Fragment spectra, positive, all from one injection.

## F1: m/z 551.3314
> 25 %: 551.3300 [C33H44FN2O4+ (precursor)]. 5–25 %: 449.2580	451.2769	477.2535 [C29H34FN2O3+ (C4H10O lost)]. ≤ 5 %: 177.1151	337.1125	367.1229	393.2049 [C25H29O4+ (C8H15FN2 lost)]	421.1911 [C25H26FN2O3+ (C8H18O lost)]	450.2630	478.2589	495.2620 [C29H36FN2O4+ (C4H8 lost)]	549.3220.
What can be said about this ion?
Best ion formula, uncertain: C33H44FN2O4+. This scan alone may not settle the call. Confidence 0.71. Elutes at 505 s.
Candidates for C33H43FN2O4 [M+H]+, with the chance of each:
Cc1nc2c(cc(C3CCC(C)(C)CC3)n2C)c(-c2cc(F)c3c(c2C)CCCO3)c1C(OC(C)(C)C)C(=O)O (27%)
something else (73%)

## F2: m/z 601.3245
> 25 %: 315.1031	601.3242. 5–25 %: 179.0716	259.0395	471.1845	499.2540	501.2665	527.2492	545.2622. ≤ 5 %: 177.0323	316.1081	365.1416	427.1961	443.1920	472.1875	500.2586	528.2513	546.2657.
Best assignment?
Candidate ion formulas, none certain: C30H49O12+ (97% of fragment height). Precursor loses C4H8 to 545.2622. Elutes at 492 s.

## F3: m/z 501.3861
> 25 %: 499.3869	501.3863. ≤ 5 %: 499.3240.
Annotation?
Best ion formula, uncertain: C30H54NaO4+. This ion alone may not settle the call. Elutes at 491 s.

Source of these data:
Source: Homo sapiens
Acquired on: maXis
Preparation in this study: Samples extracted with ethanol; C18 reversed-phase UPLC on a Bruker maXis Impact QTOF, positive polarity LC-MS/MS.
Method: C18 RP-UPLC maXis Impact positive mode
Material: skin swab
Clinical group: healthy late preterm infant
